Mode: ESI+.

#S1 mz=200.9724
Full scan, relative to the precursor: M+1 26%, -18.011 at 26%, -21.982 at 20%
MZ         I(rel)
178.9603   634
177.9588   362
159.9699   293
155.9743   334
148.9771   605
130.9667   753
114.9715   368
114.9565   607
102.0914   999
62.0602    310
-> Likely inorganic or metal-containing ion. (p = 0.80). RT = 1.0 min CE 30.

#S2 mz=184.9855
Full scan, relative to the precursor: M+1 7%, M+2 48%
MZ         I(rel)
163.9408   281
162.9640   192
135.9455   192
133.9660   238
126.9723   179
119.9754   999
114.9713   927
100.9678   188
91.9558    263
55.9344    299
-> Likely inorganic or metal-containing ion. (p = 0.65). RT = 1.0 min CE 30.

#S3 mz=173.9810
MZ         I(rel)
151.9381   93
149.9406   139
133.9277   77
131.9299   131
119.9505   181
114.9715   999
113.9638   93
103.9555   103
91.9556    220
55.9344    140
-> Likely inorganic or metal-containing ion. (p = 0.80). RT = 1.0 min CE 30.

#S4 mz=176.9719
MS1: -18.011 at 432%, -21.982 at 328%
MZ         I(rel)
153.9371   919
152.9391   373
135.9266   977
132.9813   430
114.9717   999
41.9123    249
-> Likely inorganic or metal-containing ion. (p = 0.80). RT = 1.0 min CE 30.

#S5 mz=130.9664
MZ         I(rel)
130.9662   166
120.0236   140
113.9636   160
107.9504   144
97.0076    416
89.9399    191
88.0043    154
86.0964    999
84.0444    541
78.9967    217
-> Reads as iron adduct ion (FeC2H5NO2+). This scan alone may not settle the call. (p = 0.95). RT = 1.0 min CE 30.

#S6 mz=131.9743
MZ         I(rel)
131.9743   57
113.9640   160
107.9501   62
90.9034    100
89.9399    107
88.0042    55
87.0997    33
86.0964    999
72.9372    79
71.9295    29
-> No formula scored well. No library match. The spectrum may be mixed. RT = 1.0 min CE 30.

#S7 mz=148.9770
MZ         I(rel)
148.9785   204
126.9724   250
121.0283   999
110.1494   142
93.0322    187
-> Reads as iron adduct ion (FeC3H6N2Na+). This scan alone may not settle the call. (p = 0.94) The spectrum may be mixed. RT = 1.0 min CE 30.

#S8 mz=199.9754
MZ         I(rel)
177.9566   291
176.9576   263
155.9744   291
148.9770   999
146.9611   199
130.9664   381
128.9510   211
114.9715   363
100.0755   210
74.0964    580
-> Likely inorganic or metal-containing ion. (p = 0.80) The spectrum may be mixed. RT = 1.0 min CE 30.

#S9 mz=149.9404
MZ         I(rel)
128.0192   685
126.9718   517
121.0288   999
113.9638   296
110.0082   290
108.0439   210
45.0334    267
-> No formula scored well. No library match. The spectrum may be mixed. RT = 1.0 min CE 30.

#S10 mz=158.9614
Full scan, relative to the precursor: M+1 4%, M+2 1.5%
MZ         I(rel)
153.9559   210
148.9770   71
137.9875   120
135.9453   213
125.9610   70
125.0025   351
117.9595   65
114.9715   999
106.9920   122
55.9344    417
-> Likely inorganic or metal-containing ion. (p = 0.80). RT = 1.0 min CE 30.

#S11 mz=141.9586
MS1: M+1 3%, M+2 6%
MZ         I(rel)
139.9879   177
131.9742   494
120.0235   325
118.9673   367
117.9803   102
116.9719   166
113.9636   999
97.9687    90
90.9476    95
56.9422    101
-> Likely inorganic or metal-containing ion. (p = 0.80). RT = 1.0 min CE 30.

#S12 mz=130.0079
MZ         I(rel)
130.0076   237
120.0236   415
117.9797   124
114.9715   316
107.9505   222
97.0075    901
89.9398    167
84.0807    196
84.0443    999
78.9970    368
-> No formula scored well. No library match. The spectrum may be mixed. RT = 1.0 min CE 30.

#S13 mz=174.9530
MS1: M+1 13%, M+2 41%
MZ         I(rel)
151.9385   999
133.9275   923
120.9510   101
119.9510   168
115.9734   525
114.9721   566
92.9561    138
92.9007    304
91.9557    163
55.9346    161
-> Likely inorganic or metal-containing ion. (p = 0.80). RT = 1.0 min CE 30.

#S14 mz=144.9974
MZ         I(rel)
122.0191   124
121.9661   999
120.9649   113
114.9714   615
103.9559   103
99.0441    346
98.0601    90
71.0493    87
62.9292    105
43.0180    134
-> Small ions: 43.0180 C2H3O+. No formula scored well. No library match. The spectrum may be mixed. RT = 1.0 min CE 30.

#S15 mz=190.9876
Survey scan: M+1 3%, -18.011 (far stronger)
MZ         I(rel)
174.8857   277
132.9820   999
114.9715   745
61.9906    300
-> Likely inorganic or metal-containing ion. (p = 0.65). RT = 1.0 min CE 30.

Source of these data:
MS platform: Thermo Orbitrap Exploris 120
This injection: strain: isolate ER1; treatment: thermophilic isolate inoculated, 55 C for 48 hours; method: positive ion mode; material: sterilized milk culture; group: thermophile; chromatography: Reversed phase; ACQUITY UPLC HSS T3 (150 x 2.1mm,1.8um)
Study: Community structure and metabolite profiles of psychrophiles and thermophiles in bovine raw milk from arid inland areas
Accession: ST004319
